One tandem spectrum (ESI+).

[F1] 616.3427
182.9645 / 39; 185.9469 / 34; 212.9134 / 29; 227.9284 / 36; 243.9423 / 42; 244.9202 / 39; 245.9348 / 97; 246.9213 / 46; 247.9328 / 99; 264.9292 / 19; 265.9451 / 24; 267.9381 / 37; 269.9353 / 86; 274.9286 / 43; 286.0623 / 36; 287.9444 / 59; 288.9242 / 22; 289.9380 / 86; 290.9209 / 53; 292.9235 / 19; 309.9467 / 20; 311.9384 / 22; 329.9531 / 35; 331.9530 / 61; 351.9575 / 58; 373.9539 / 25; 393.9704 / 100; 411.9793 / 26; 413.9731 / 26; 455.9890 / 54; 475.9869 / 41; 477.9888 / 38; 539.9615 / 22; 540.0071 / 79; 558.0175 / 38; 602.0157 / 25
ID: Tentative composition C27H55NO12P+. This scan alone may not settle the call. Some main peaks are unassigned, so the spectrum may be mixed. Retention 5.5 min.

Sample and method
MS platform: impact
Run type: blank
Method: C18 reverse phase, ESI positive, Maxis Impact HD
Title: Malawi Legume Study
Accession: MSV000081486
